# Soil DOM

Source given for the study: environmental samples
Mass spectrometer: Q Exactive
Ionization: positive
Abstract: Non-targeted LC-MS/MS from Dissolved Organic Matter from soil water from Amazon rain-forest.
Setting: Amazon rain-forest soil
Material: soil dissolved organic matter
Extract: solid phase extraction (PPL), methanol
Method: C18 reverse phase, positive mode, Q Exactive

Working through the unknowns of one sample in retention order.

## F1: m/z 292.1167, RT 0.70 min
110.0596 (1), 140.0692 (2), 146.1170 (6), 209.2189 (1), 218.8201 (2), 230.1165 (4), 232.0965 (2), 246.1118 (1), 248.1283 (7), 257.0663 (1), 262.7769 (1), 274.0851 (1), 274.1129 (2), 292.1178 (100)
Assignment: Ion formula C15H18NO5+; adduct and structure open.

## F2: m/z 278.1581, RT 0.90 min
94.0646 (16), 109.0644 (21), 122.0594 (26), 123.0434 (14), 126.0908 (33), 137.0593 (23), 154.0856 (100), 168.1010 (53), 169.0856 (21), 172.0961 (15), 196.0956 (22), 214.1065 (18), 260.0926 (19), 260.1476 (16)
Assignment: Losses from the precursor: H2O to 260.1476. Formula candidates: C12H24NO6+ (score 0.80, explains 73%). Top candidate: [M+H]+ of C12H23NO6. If C12H24NO6+: fragments: 260.1476 C12H22NO5+, 214.1065 C10H16NO4+, 196.0956 C10H14NO3+, 172.0961 C8H14NO3+, 169.0856 C9H13O3+, 168.1010 C9H14NO2+, 137.0593 C8H9O2+, 126.0908 C7H12NO+, 123.0434 C7H7O2+, 122.0594 C7H8NO+, 109.0644 C7H9O+, 94.0646 C6H8N+.

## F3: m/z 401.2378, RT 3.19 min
84.0805 (4), 99.0549 (5, C4H7N2O+), 127.0497 (89, C5H7N2O2+), 156.0648 (4, C7H10NO3+), 166.1221 (6, C10H16NO+), 169.0601 (74, C7H9N2O3+), 183.1485 (14, C10H19N2O+), 201.0862 (24, C8H13N2O4+), 201.1588 (100, C10H21N2O2+)
Assignment: Tentative composition C18H33N4O6+. (p = 0.75)

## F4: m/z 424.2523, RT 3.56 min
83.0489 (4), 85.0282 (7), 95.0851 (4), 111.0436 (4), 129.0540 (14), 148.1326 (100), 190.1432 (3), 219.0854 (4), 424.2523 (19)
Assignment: Formula candidates: C19H38NO9+ (score 0.90, explains 90%). If C19H38NO9+: peaks explained: 219.0854 C9H15O6+, 129.0540 C6H9O3+, 95.0851 C7H11+, 85.0282 C4H5O2+.

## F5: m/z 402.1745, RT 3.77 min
219.1011 (32, C13H15O3+), 279.0850 (35), 289.1059 (46, C16H17O5+), 293.0997 (39, C15H17O6+), 303.1209 (47, C17H19O5+ loss of CH9NO4), 307.1161 (44, C16H19O6+ loss of C2H9NO3), 321.0952 (53, C16H17O7+ loss of C2H11NO2), 321.1314 (56, C17H21O6+ loss of CH7NO3), 331.1156 (45, C18H19O6+ loss of H9NO3), 339.1056 (57, C16H19O8+ loss of C2H9NO), 349.0891 (40), 349.1274 (88, C18H21O7+ loss of 2 H2O + NH3), 367.1003 (100), 367.1380 (86, C18H23O8+ loss of H2O + NH3)
Assignment: Ion C18H28NO9+, likely [M+NH4]+ of C18H24O9; structure open. (p = 0.91)

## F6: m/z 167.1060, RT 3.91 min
84.9595 (100), 91.0539 (7, C7H7+ loss of C3H8O2), 93.0695 (7, C7H9+ loss of C3H6O2), 97.0281 (9, C5H5O2+ loss of C5H10), 102.9699 (25), 107.0851 (9, C8H11+ loss of C2H4O2), 109.0644 (17, C7H9O+ loss of C3H6O), 111.0436 (97, C6H7O2+ loss of C4H8), 120.9803 (14), 121.0643 (28, C8H9O+ loss of C2H6O), 121.1007 (21, C9H13+ loss of CH2O2), 131.0849 (10, C10H11+ loss of 2 H2O), 143.9963 (8), 149.0956 (21, C10H13O+ loss of H2O)
Assignment: Ion C10H15O2+, likely [M+H]+ of C10H14O2; structure open. (p = 0.83)

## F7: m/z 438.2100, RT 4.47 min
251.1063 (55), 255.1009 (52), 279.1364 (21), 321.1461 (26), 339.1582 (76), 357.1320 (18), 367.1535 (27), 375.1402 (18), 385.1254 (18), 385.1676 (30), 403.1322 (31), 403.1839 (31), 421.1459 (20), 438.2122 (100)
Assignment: Tentative composition C22H32NO8+.

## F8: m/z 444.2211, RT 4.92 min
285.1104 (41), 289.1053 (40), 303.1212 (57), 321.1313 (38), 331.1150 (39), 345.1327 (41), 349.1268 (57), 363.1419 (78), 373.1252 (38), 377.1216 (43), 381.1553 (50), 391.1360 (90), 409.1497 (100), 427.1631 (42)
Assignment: Tentative composition C21H34NO9+. This ion alone may not settle the call. Much of the strong signal is not assigned to this ion.

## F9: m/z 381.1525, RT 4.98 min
109.0642 (22, C7H9O+), 173.0955 (26, C12H13O+), 215.1055 (27, C14H15O2+), 243.0997 (26, C15H15O3+), 275.1265 (23, C16H19O4+), 285.1100 (32, C17H17O4+ loss of C2H8O4), 291.1204 (26), 303.1205 (24, C17H19O5+ loss of C2H6O3), 317.1364 (25, C18H21O5+ loss of CH2O2 + H2O), 345.1320 (24, C19H21O6+ loss of 2 H2O), 345.1693 (23), 363.1378 (36), 363.1779 (21), 381.1543 (100, C19H25O8+ precursor)
Assignment: Ion C19H25O8+, likely [M+H]+ of C19H24O8; structure open. (p = 0.92)

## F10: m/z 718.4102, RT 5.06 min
86.0962 (28, C5H12N+), 98.0597 (41, C5H8NO+), 126.0544 (44, C6H8NO2+), 141.1011 (18, C7H13N2O+), 142.0856 (38, C7H12NO2+), 167.1171 (47, C9H15N2O+), 169.0965 (33, C8H13N2O2+), 179.1170 (39, C10H15N2O+), 195.1118 (100, C10H15N2O2+), 266.1474 (18, C11H18N6O2+•), 308.1951 (56, C16H26N3O3+), 379.2331 (53, C19H31N4O4+), 405.2473 (68), 656.3754 (32)
Assignment: Tentative composition C35H56N7O9+. (p = 0.60)

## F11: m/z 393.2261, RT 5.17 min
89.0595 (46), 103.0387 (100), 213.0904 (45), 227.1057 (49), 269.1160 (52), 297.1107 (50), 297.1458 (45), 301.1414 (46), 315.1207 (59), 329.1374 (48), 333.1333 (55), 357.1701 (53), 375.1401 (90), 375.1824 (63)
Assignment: Small ions: 103.0387 C4H7O3+, 89.0595 C4H9O2+. Commonly read as 89.0595 (polyethylene glycol unit), though other structures fit.

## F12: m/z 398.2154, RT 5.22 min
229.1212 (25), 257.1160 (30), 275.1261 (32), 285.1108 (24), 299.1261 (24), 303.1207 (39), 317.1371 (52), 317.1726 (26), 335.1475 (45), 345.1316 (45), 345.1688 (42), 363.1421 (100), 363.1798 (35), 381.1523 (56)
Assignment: Ion C20H32NO7+, likely [M+NH4]+ of C20H28O7; structure open.

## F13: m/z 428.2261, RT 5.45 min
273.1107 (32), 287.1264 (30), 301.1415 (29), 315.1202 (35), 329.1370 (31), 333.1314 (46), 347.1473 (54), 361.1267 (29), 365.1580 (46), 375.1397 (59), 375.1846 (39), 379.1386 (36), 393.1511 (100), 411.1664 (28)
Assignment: Ion C21H34NO8+, likely [M+NH4]+ of C21H30O8; structure open.

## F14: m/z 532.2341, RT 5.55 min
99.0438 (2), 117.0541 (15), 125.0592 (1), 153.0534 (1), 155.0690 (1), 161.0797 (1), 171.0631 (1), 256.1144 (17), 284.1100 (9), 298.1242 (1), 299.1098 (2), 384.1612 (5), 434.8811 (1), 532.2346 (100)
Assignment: Small ions: 125.0592 C7H9O2+, 117.0541 C5H9O3+, 99.0438 C5H7O2+.

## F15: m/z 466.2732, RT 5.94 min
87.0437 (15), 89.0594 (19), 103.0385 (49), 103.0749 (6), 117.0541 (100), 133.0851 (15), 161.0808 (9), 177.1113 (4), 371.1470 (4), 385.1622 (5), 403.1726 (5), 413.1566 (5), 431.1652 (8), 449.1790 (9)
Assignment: Small ions: 133.0851 C6H13O3+, 117.0541 C5H9O3+, 103.0749 C5H11O2+, 103.0385 C4H7O3+, 89.0594 C4H9O2+, 87.0437 C4H7O2+. Commonly read as 133.0851 (polyethylene glycol unit), 89.0594 (polyethylene glycol unit), though other structures fit.
